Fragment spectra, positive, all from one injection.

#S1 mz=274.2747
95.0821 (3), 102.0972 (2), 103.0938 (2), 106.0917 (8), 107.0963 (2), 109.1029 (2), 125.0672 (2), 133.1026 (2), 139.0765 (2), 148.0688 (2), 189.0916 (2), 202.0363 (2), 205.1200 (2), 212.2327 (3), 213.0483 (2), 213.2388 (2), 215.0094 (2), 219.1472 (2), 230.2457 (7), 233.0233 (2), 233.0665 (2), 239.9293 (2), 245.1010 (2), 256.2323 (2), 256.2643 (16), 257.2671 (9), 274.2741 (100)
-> Best ion formula, uncertain: C16H36NO2+. tR 4.9 min.

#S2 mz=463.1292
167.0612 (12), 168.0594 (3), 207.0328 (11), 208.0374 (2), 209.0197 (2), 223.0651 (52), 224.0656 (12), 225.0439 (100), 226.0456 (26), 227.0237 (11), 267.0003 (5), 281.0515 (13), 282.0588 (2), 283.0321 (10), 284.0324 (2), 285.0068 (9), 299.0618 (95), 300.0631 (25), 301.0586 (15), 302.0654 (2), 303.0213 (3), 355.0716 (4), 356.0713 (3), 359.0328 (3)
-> Formula: undetermined. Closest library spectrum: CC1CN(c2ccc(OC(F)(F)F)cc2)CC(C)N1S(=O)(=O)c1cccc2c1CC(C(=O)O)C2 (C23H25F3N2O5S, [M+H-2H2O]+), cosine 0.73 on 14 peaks; too weak to name it. tR 7.1 min.

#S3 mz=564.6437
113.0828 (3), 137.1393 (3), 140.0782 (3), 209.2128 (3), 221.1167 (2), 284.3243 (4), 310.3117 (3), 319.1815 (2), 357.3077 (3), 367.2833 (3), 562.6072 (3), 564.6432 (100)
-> Best ion formula, uncertain: C39H82N+. A better scan would help confirm this. tR 7.3 min.

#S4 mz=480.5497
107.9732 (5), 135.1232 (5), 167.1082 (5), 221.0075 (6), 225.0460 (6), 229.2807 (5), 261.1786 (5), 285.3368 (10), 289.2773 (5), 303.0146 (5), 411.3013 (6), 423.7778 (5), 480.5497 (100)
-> Best ion formula, uncertain: C33H70N+. A better scan would help confirm this. tR 7.4 min.

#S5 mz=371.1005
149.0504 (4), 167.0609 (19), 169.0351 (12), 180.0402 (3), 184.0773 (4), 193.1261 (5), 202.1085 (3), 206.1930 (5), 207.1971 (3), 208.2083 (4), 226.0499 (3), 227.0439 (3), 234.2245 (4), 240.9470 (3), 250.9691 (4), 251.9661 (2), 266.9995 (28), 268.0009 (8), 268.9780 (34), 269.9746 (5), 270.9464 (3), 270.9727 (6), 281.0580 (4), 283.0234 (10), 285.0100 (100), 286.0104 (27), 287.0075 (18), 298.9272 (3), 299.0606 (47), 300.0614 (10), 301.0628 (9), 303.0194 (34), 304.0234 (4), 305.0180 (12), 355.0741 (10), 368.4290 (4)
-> Likely siloxane background ion. tR 7.7 min.

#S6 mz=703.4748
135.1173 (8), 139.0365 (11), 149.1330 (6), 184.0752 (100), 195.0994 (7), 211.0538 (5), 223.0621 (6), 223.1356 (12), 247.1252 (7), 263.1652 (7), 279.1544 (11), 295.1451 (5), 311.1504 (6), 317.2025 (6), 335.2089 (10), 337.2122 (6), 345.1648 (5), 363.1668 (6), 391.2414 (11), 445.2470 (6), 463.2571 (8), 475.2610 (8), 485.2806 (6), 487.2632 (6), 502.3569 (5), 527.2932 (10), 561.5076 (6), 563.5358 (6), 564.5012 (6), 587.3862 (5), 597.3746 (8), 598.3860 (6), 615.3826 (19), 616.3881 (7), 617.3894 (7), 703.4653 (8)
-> By mass alone: 149.1330 C11H17+, 135.1173 C10H15+. Formula: undetermined. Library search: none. tR 8.0 min.

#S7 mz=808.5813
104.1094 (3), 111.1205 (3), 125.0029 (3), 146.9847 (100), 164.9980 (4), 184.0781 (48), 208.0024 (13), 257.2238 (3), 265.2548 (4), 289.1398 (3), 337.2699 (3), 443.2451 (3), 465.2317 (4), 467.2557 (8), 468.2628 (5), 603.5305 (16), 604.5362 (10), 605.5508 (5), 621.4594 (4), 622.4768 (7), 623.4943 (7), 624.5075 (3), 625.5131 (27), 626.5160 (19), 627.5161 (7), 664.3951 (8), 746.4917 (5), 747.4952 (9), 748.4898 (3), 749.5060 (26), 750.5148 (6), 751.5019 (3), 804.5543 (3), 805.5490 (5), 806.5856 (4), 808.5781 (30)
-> Probably PC 38:5, C46H82NO8P, as [M+H]+. tR 8.3 min.
Peaks: m/z 146.9847 C4H4O4P+ | m/z 208.0024 C5H7NO6P+ | m/z 265.2548 C18H33O+ | m/z 467.2557 C25H40O6P+ | m/z 604.5362 C38H70NO4+ | m/z 605.5508 C39H73O4+ | m/z 750.5148 C42H73NO8P+

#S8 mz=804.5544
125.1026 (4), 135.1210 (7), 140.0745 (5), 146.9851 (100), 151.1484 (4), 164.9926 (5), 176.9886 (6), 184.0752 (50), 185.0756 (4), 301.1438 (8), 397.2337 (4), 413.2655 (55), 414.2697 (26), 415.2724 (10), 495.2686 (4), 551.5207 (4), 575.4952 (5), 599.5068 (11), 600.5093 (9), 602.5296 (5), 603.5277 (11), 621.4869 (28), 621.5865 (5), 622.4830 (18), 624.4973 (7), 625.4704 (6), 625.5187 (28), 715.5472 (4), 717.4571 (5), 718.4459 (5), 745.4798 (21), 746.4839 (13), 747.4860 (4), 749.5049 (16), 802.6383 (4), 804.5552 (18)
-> Ion C46H79NO8P+, likely [M+H]+ of C46H78NO8P; structure open. Likely class: Glycerophospholipids. tR 8.4 min.
Peaks: m/z 146.9851 C4H4O4P+ | m/z 151.1484 C11H19+ | m/z 184.0752 C5H15NO4P+ | m/z 551.5207 C39H67O+ | m/z 599.5068 C39H67O4+ | m/z 715.5472 C44H76O5P+ | m/z 717.4571 C41H66O8P+ | m/z 718.4459 C40H65NO8P+ | m/z 745.4798 C43H70O8P+ | m/z 746.4839 C42H69NO8P+ | m/z 749.5049 C42H72NO8P+• | m/z 804.5552 C46H79NO8P+ (precursor)

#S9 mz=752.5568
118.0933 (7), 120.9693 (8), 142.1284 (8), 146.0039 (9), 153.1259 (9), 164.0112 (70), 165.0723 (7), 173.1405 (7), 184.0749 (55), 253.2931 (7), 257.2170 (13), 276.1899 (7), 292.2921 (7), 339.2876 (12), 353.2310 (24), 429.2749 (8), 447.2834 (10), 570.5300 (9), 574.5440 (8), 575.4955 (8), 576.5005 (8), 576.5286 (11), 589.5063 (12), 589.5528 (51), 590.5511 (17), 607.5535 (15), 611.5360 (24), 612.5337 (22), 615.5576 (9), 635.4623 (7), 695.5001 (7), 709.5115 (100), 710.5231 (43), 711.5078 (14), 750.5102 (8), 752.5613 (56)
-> Best ion formula, uncertain: C41H80NNaO7P+. Likely class: Glycerophospholipids. This ion alone may not settle the call. tR 8.5 min.
Peaks: m/z 120.9693 C2H2O4P+ | m/z 153.1259 C8H18NaO+ | m/z 339.2876 C19H40NaO3+ | m/z 429.2749 C21H43NaO5P+ | m/z 570.5300 C38H68NO2+ | m/z 695.5001 C38H73NaO7P+ | m/z 752.5613 C41H80NNaO7P+ (precursor)

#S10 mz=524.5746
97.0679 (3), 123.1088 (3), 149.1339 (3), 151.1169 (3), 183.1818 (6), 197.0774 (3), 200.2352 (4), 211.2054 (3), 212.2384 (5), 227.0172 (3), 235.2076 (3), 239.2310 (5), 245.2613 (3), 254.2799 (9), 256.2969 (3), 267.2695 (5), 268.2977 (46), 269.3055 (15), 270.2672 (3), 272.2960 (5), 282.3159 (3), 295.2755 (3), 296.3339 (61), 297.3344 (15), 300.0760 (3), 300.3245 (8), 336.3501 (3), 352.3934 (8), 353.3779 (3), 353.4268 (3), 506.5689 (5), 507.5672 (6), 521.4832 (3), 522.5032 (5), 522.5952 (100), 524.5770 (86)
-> Ion C35H74NO+, likely [M+H]+ of C35H73NO; structure open. tR 8.6 min.

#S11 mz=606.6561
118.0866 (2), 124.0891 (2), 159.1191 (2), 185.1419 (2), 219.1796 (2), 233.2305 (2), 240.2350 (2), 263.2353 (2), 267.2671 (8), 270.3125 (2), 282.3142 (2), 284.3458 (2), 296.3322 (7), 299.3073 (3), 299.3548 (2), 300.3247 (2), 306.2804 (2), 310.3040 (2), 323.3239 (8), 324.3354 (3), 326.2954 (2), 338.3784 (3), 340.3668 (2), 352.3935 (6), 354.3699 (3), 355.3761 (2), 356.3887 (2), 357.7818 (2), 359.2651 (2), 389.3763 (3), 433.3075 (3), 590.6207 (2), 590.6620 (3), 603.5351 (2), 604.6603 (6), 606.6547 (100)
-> By mass alone: 118.0866 C5H12NO2+. Formula: undetermined. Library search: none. tR 9.1 min.

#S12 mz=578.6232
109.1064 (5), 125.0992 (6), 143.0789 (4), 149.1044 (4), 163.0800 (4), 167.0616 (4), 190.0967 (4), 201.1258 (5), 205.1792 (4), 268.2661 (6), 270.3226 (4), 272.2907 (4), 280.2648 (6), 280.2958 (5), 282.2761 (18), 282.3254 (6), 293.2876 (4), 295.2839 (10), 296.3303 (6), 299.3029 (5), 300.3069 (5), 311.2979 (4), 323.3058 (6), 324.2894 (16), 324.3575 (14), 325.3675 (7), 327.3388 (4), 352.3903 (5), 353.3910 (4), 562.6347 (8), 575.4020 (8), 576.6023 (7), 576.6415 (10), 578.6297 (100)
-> Best ion formula, uncertain: C39H80NO+. A better scan would help confirm this. tR 9.2 min.

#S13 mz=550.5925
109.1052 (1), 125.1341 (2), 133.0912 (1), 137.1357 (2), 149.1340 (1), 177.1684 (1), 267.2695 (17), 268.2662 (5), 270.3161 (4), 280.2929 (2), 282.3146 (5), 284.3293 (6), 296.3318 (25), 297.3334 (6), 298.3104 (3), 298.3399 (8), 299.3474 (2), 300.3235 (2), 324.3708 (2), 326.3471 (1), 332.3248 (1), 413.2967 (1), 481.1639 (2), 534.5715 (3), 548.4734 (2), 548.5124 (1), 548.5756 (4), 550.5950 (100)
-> Best ion formula, uncertain: C37H76NO+. tR 9.2 min.
Peaks: m/z 125.1341 C9H17+ | m/z 149.1340 C11H17+ | m/z 267.2695 C18H35O+ | m/z 268.2662 C17H34NO+ | m/z 270.3161 C18H40N+ | m/z 296.3318 C20H42N+ | m/z 298.3104 C19H40NO+ | m/z 550.5950 C37H76NO+ (precursor)

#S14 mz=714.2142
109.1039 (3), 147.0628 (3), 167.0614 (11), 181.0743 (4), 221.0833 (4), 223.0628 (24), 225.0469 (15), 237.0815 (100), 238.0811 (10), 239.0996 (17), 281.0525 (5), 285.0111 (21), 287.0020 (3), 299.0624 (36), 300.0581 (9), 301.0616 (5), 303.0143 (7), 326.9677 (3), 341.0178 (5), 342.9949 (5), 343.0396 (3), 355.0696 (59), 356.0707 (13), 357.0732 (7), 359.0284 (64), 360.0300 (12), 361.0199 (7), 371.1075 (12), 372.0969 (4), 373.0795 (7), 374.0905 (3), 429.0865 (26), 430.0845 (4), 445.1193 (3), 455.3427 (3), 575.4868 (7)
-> Likely siloxane background ion. tR 9.3 min.

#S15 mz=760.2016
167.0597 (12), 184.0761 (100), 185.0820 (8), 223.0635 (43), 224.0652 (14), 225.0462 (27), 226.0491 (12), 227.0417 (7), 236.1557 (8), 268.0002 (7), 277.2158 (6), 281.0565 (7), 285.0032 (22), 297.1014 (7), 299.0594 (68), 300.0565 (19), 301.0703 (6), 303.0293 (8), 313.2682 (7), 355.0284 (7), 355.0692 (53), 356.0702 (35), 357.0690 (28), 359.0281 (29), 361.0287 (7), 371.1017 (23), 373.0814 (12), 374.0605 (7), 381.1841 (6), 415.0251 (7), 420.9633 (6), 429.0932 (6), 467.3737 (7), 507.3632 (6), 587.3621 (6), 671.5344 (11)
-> Likely siloxane background ion. A better scan would help confirm this. tR 9.6 min.

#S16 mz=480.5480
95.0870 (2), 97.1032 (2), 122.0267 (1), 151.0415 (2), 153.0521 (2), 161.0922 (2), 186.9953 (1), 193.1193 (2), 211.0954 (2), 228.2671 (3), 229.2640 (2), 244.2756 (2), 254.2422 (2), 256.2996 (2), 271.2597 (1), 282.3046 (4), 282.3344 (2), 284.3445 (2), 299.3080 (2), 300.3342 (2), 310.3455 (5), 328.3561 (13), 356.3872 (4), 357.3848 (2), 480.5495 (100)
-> Best ion formula, uncertain: C33H70N+. A better scan would help confirm this. tR 9.8 min.

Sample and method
Acquired on: maXis
Sample metadata: run type: blank
Study: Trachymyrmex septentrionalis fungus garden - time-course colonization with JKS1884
Tags: Fungal garden, Ants, Trachymyrmex septentrionalis, Fungus-growing ants, Trichoderma sp.
